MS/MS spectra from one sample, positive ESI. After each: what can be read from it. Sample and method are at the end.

Spectrum(id="S1", precursorMz=1127.0630, z="1+", ions={81.0704: (1.000, "C6H9+"), 95.0859: (0.738, "C7H11+"), 109.1015: (0.573, "C8H13+"), 121.1015: (0.475, "C9H13+"), 123.1172: (0.368, "C9H15+"), 149.1326: (0.342, "C11H17+"), 107.0860: (0.315, "C8H11+"), 135.1169: (0.291, "C10H15+"), 93.0703: (0.273, "C7H9+"), 119.0860: (0.194, "C9H11+"), 147.1172: (0.185, "C11H15+"), 137.1330: (0.146, "C10H17+"), 79.0548: (0.142, "C6H7+"), 163.1481: (0.140, "C12H19+")})
-> Ion formula probably C80H136NO+. Retention 938 s.
Structure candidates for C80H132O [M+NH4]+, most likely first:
  Dolichol-16, CC(C)=CCCC(C)=CCCC(C)=CCCC(C)=CCCC(C)=CCCC(C)=CCCC(C)=CCCC(C)=CCCC(C)=CCCC(C)=CCCC(C)=CCCC(C)=CCCC(C)=CCCC(C)=CCCC(C)=CCCC(C)CCO, p=29%
  something else, p=71%

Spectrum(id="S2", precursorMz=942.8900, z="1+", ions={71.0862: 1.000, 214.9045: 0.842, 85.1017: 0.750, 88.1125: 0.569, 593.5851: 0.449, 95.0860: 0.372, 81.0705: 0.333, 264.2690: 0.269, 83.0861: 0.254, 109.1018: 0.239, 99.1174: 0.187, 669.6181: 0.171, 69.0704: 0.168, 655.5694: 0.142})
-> By mass alone: 109.1018 C8H13+, 99.1174 C7H15+, 95.0860 C7H11+, 88.1125 C5H14N+, 85.1017 C6H13+, 83.0861 C6H11+, 81.0705 C6H9+, 71.0862 C5H11+, 69.0704 C5H9+. Retention 942 s.

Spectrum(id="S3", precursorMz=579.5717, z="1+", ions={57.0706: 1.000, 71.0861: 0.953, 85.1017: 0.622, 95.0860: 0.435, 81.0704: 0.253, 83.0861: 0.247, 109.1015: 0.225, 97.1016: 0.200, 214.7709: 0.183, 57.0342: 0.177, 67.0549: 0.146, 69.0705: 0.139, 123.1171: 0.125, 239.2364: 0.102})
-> Formula candidates: C38H75O3+ (score 0.88, explains 88%). The first would be C38H74O3 as [M+H]+. Under C38H75O3+: fragments: 123.1171 C9H15+, 109.1015 C8H13+, 97.1016 C7H13+, 95.0860 C7H11+, 85.1017 C6H13+, 83.0861 C6H11+, 81.0704 C6H9+, 71.0861 C5H11+, 69.0705 C5H9+, 67.0549 C5H7+, 57.0706 C4H9+, 57.0342 C3H5O+. The spectrum may be mixed. Retention 942 s.

Spectrum(id="S4", precursorMz=1133.0439, z="1+", ions={577.5203: 1.000, 605.5530: 1.000, 95.0861: (0.739, "C7H11+"), 833.7584: (0.713, "C53H101O6+"), 859.7743: (0.621, "C55H103O6+"), 831.7419: 0.578, 81.0705: (0.520, "C6H9+"), 109.1014: (0.509, "C8H13+"), 83.0862: (0.475, "C6H11+"), 97.1019: (0.339, "C7H13+"), 239.2367: (0.328, "C16H31O+"), 579.5338: 0.313, 85.1019: (0.305, "C6H13+"), 123.1174: (0.267, "C9H15+")})
-> Ion formula probably C71H138NO8+. Likely class: Glycerolipids. Retention 943 s.
Structure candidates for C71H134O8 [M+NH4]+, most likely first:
  CCCCCCCCC=CCCCCCCCC(=O)OCC(COC(=O)CCCCCCCCCCCCCCC)OC(=O)CCCCCCCCCCC(CCCCCC)OC(=O)CCCCCCCCCCCCCCC, p=15%
  CCCCCCCCC=CCCCCCCCC(=O)OCC(COC(=O)CCCCCCCCCCCCCCCCC)OC(=O)CCCCCCCCC(CCCCCC)OC(=O)CCCCCCCCCCCCCCC, p=7%
  CCCCCCCCC=CCCCCCCCC(=O)OCC(COC(=O)CCCCCCCCCCCCCCC)OC(=O)CCCCCCCC(CCCCCCCCC)OC(=O)CCCCCCCCCCCCCCC, p=4%
  something else, p=74%

Spectrum(id="S5", precursorMz=918.8871, z="1+", ions={71.0862: (1.000, "C5H11+"), 591.5722: (0.807, "C39H75O3+"), 85.1018: (0.794, "C6H13+"), 619.6011: 0.338, 69.0705: (0.319, "C5H9+"), 95.0859: (0.306, "C7H11+"), 83.0863: (0.304, "C6H11+"), 214.8028: 0.303, 97.1018: (0.283, "C7H13+"), 214.7767: 0.267, 659.5966: 0.188, 81.0703: (0.181, "C6H9+"), 99.1172: (0.145, "C7H15+"), 109.1017: (0.135, "C8H13+")})
-> Ion formula probably C59H116NO5+. Retention 945 s.

Spectrum(id="S6", precursorMz=923.8394, z="1+", ions={923.8400: (1.000, "C59H112NaO5+ (precursor)"), 85.1016: (0.047, "C6H13+"), 71.0862: (0.042, "C5H11+"), 95.0861: (0.036, "C7H11+"), 83.0861: (0.028, "C6H11+"), 591.5749: (0.025, "C39H75O3+"), 650.6163: 0.025, 69.0705: (0.024, "C5H9+"), 81.0703: (0.022, "C6H9+"), 67.0548: (0.021, "C5H7+"), 97.1018: (0.020, "C7H13+"), 109.1020: (0.018, "C8H13+"), 613.5507: 0.016, 93.0705: (0.015, "C7H9+")})
-> Ion formula probably C59H112NaO5+. Retention 946 s.

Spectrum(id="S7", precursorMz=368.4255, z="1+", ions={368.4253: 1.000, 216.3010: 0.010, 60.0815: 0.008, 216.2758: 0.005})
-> Ion formula probably C25H54N+. A better scan would help confirm this. Retention 946 s.

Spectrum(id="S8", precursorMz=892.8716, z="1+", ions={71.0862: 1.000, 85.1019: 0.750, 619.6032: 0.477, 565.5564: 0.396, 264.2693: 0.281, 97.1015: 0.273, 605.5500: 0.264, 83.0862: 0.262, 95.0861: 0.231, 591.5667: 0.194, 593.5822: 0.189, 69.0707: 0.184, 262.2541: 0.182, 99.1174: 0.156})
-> By mass alone: 99.1174 C7H15+, 97.1015 C7H13+, 95.0861 C7H11+, 85.1019 C6H13+, 83.0862 C6H11+, 71.0862 C5H11+, 69.0707 C5H9+. Retention 947 s.

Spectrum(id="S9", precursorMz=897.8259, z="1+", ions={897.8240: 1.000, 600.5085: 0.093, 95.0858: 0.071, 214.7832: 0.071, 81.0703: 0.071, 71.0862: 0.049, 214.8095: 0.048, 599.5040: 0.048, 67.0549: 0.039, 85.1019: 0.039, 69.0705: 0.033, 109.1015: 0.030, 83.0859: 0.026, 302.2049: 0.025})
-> By mass alone: 109.1015 C8H13+, 95.0858 C7H11+, 85.1019 C6H13+, 83.0859 C6H11+, 81.0703 C6H9+, 71.0862 C5H11+, 69.0705 C5H9+, 67.0549 C5H7+. Retention 949 s.

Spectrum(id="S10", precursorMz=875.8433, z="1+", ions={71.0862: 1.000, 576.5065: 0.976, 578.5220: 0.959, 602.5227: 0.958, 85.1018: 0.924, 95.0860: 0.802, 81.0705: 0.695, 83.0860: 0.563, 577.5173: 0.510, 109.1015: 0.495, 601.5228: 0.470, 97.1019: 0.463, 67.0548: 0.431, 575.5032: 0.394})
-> By mass alone: 109.1015 C8H13+, 97.1019 C7H13+, 95.0860 C7H11+, 85.1018 C6H13+, 83.0860 C6H11+, 81.0705 C6H9+, 71.0862 C5H11+, 67.0548 C5H7+. The spectrum may be mixed. Retention 950 s.

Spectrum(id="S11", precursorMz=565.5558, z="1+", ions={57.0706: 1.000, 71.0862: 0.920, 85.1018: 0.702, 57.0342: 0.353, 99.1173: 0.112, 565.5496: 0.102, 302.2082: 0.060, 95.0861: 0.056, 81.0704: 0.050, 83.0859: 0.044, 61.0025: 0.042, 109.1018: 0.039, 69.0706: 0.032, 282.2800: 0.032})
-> Formula candidates: C37H73O3+ (score 0.89, explains 78%). The first would be C37H72O3 as [M+H]+. Under C37H73O3+: peaks explained: 99.1173 C7H15+, 95.0861 C7H11+, 85.1018 C6H13+, 83.0859 C6H11+, 81.0704 C6H9+, 71.0862 C5H11+, 57.0706 C4H9+, 57.0342 C3H5O+. Retention 951 s.

Spectrum(id="S12", precursorMz=901.8597, z="1+", ions={602.5244: 1.000, 81.0704: (0.685, "C6H9+"), 604.5375: 0.605, 95.0860: (0.572, "C7H11+"), 71.0862: (0.527, "C5H11+"), 85.1016: (0.524, "C6H13+"), 601.5187: 0.466, 83.0861: (0.439, "C6H11+"), 603.5374: (0.391, "C39H71O4+"), 69.0704: (0.367, "C5H9+"), 67.0549: (0.354, "C5H7+"), 109.1016: (0.333, "C8H13+"), 121.1015: (0.285, "C9H13+"), 97.1018: (0.261, "C7H13+")})
-> Ion formula probably C59H113O5+. Another ion of the same compound would help confirm this. The spectrum may be mixed. Retention 951 s.

Spectrum(id="S13", precursorMz=866.8550, z="1+", ions={71.0862: (1.000, "C5H11+"), 85.1018: (0.614, "C6H13+"), 593.5887: (0.430, "C39H77O3+"), 264.2691: (0.427, "C18H34N+"), 565.5530: 0.342, 579.5314: 0.205, 61.0006: 0.104, 83.0859: (0.097, "C6H11+"), 95.0861: (0.096, "C7H11+"), 704.4185: 0.094, 99.1169: (0.084, "C7H15+"), 67.0547: (0.082, "C5H7+"), 81.0703: (0.075, "C6H9+"), 97.1014: (0.073, "C7H13+")})
-> Ion formula probably C55H112NO5+. Retention 951 s.

Spectrum(id="S14", precursorMz=871.8094, z="1+", ions={871.8091: (1.000, "C55H108NaO5+ (precursor)"), 71.0860: (0.079, "C5H11+"), 81.0705: (0.058, "C6H9+"), 95.0860: (0.046, "C7H11+"), 574.4898: 0.044, 109.1018: (0.040, "C8H13+"), 85.1019: (0.035, "C6H13+"), 61.0029: 0.034, 593.5861: (0.032, "C39H77O3+"), 97.1017: (0.029, "C7H13+"), 67.0548: (0.026, "C5H7+"), 573.4869: (0.024, "C35H66NaO4+"), 704.9550: 0.022, 83.0859: (0.022, "C6H11+")})
-> Ion formula probably C55H108NaO5+. Retention 953 s.

Spectrum(id="S15", precursorMz=944.9044, z="1+", ions={71.0862: (1.000, "C5H11+"), 85.1020: (0.675, "C6H13+"), 647.6353: (0.618, "C43H83O3+"), 88.1127: 0.587, 81.0706: (0.380, "C6H9+"), 95.0863: (0.316, "C7H11+"), 97.1018: (0.311, "C7H13+"), 109.1018: (0.273, "C8H13+"), 83.0863: (0.266, "C6H11+"), 617.5834: 0.252, 67.0550: (0.220, "C5H7+"), 111.1174: (0.206, "C8H15+"), 69.0706: (0.194, "C5H9+"), 123.1176: (0.193, "C9H15+")})
-> Ion formula probably C61H118NO5+. Retention 954 s.

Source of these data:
Organism or sample type: Mus musculus
Instrument: Thermo Q Exactive HF-X Orbitrap
Study design: Mice carrying the p53 K316P mutation, which shifts p53 toward the cytoplasm, show higher liver lipid levels. Liver lipidomics compared four wild type and four K316P mutant mice to probe the mechanism.
Run details: material: liver; genotype: wild type; method: reversed phase C18 lipidomics, positive/negative switching; strain: C57BL/6J; extract: water/methanol/MTBE liquid-liquid partition
Dataset: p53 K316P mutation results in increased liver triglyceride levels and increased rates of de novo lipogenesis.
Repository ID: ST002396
